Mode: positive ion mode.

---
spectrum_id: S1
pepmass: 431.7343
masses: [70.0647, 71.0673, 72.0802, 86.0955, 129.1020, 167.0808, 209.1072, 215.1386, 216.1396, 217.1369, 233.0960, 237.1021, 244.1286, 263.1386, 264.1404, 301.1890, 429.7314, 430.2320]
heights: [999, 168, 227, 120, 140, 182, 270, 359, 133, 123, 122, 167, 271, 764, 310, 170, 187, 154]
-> Fragments with one fitting formula: 129.1020 C6H13N2O+, 72.0802 C4H10N+, 70.0647 C4H8N+. Possible markers: 70.0647 (proline immonium). Retention 5.9 min.

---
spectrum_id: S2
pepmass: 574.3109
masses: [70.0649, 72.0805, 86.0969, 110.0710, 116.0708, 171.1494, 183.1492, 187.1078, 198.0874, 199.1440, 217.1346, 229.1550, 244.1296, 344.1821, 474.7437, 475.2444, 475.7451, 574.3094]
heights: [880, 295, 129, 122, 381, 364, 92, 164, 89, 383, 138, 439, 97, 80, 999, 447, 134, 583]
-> Fragments with one fitting formula: 171.1494 C9H19N2O+, 116.0708 C5H10NO2+, 110.0710 C5H8N3+, 86.0969 C5H12N+, 72.0805 C4H10N+, 70.0649 C4H8N+. Possible markers: 70.0649 (proline immonium). Retention 6.5 min.

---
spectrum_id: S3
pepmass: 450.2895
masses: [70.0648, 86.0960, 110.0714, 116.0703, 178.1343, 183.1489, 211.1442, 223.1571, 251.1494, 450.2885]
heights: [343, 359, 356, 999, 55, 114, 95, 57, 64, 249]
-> Fragments with one fitting formula: 116.0703 C5H10NO2+, 86.0960 C5H12N+, 70.0648 C4H8N+. Possible markers: 86.0960 (leucine or isoleucine immonium), 70.0648 (proline immonium). Retention 6.5 min.

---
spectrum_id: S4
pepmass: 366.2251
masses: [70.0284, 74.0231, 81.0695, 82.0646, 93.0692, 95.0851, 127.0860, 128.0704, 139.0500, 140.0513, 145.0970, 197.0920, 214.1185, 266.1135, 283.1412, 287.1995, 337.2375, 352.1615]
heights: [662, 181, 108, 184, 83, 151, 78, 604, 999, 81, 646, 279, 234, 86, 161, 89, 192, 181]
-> Fragments with one fitting formula: 145.0970 C6H13N2O2+, 139.0500 C6H7N2O2+, 128.0704 C6H10NO2+, 95.0851 C7H11+, 93.0692 C7H9+, 82.0646 C5H8N+, 81.0695 C6H9+, 74.0231 C2H4NO2+, 70.0284 C3H4NO+. Retention 9.6 min.

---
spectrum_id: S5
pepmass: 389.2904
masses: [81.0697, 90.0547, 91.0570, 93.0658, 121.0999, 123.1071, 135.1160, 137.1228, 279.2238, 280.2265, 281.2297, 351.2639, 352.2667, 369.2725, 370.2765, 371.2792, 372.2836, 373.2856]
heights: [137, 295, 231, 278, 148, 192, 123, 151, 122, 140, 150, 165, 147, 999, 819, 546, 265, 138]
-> Neutral losses: H2O to 371.2792. Fragments with one fitting formula: 135.1160 C10H15+, 90.0547 C3H8NO2+, 81.0697 C6H9+. Retention 10.4 min.

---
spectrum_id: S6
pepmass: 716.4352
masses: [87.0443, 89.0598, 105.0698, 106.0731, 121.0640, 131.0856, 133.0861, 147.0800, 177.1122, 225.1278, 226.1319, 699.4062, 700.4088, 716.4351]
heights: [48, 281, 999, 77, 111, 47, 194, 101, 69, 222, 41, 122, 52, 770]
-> Tentative composition C40H62NO10+. Retention 12.4 min.
Annotated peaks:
- 87.0443: C4H7O2+
- 105.0698: C8H9+
- 121.0640: C8H9O+
- 131.0856: C10H11+
- 147.0800: C10H11O+
- 225.1278: C16H17O+
- 699.4062: C40H59O10+
- 716.4351: C40H62NO10+ precursor

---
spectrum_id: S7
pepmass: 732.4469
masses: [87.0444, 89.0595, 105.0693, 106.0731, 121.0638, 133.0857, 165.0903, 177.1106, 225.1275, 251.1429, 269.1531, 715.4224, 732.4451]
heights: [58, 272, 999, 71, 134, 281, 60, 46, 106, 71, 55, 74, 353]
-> Fragments with one fitting formula: 133.0857 C6H13O3+, 105.0693 C8H9+, 89.0595 C4H9O2+, 87.0444 C4H7O2+. Possible markers: 133.0857 (polyethylene glycol unit), 89.0595 (polyethylene glycol unit). Retention 14.0 min.

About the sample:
Organism: Burkholderia cenocepacia
MS platform: impact II
Sample: method: positive mode, impact II; medium: M9 minimal medium; extract: C18 SPE; strain: J2315
Data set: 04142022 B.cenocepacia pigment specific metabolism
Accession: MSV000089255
